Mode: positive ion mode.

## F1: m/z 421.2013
81.070  39; 91.054  72 = C7H7+; 95.086  42 = C7H11+; 105.070  59 = C8H9+; 107.086  39; 117.070  43 = C9H9+; 119.086  40 = C9H11+; 129.070  100 = C10H9+; 131.086  59 = C10H11+; 141.070  68 = C11H9+; 143.086  139 = C11H11+; 145.101  69 = C11H13+; 155.086  77 = C12H11+; 157.065  138 = C11H9O+; 157.101  50 = C12H13+; 159.081  90 = C11H11O+; 171.081  999 = C12H11O+; 173.096  126 = C12H13O+; 179.086  37; 183.081  71 = C13H11O+; 185.096  57 = C13H13O+; 195.081  58 = C14H11O+; 197.096  62 = C14H13O+; 201.092  39; 209.096  91 = C15H13O+; 211.076  91 = C14H11O2+; 213.092  64 = C14H13O2+; 225.092  55 = C15H13O2+; 307.148  100 = C24H19+; 317.133  51 = C25H17+; 325.159  152 = C24H21O+; 335.143  208 = C25H19O+; 353.154  261 = C25H21O2+; 357.185  71 = C25H25O2+; 361.180  44 = C24H25O3+; 371.164  73 = C25H23O3+
Identity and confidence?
Ion C26H29O5+, likely [M+H]+ of C26H28O5; structure open. Confidence 0.70. Retention 9.7 min.

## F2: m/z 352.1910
81.070  141 = C6H9+; 91.054  480 = C7H7+; 93.070  117 = C7H9+; 95.086  175 = C7H11+; 105.070  359 = C8H9+; 107.086  131 = C8H11+; 117.070  238 = C9H9+; 119.086  117 = C9H11+; 121.101  100 = C9H13+; 129.070  211 = C10H9+; 131.086  990 = C10H11+; 133.101  114 = C10H13+; 143.086  331 = C11H11+; 145.065  246 = C10H9O+; 145.101  185 = C11H13+; 155.086  141 = C12H11+; 157.065  321 = C11H9O+; 157.101  130 = C12H13+; 159.081  220 = C11H11O+; 162.091  241 = C10H12NO+; 171.081  415 = C12H11O+; 171.117  109 = C13H15+; 176.107  470 = C11H14NO+; 185.096  207 = C13H13O+; 213.091  109 = C14H13O2+; 257.153  105 = C17H21O2+; 271.148  309 = C21H19+; 274.144  168 = C16H20NO3+; 289.157  429; 299.142  378; 299.199  105; 307.073  116; 317.152  999; 317.211  121; 335.184  195; 352.189  476 = C22H26NO3+ precursor
Best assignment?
The ion is C22H26NO3+. Confidence 0.98. Retention 9.1 min.

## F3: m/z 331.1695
81.070  272 = C6H9+; 83.086  120 = C6H11+; 91.054  234 = C7H7+; 93.070  239 = C7H9+; 95.086  298 = C7H11+; 101.060  211 = C5H9O2+; 105.070  333 = C8H9+; 107.086  269 = C8H11+; 109.065  125 = C7H9O+; 109.101  220 = C8H13+; 111.044  329 = C6H7O2+; 119.086  145 = C9H11+; 121.101  148 = C9H13+; 129.055  222; 129.070  212 = C10H9+; 131.086  213 = C10H11+; 133.101  156 = C10H13+; 135.117  250 = C10H15+; 143.086  186 = C11H11+; 145.101  226 = C11H13+; 153.128  229; 155.086  596 = C12H11+; 157.102  120 = C12H13+; 159.081  365 = C11H11O+; 161.096  139 = C11H13O+; 169.101  110 = C13H13+; 171.081  453 = C12H11O+; 173.096  178 = C12H13O+; 185.096  188 = C13H13O+; 207.117  128 = C16H15+; 225.129  124 = C16H17O+; 285.162  423; 295.206  133; 313.154  419; 313.218  999; 331.166  193 = C23H23O2+ precursor
Best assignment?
The ion is C23H23O2+. This ion alone may not settle the call. Confidence 0.97. Retention 9.9 min.

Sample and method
Source given for the study: environmental samples
Instrument: Q Exactive
Study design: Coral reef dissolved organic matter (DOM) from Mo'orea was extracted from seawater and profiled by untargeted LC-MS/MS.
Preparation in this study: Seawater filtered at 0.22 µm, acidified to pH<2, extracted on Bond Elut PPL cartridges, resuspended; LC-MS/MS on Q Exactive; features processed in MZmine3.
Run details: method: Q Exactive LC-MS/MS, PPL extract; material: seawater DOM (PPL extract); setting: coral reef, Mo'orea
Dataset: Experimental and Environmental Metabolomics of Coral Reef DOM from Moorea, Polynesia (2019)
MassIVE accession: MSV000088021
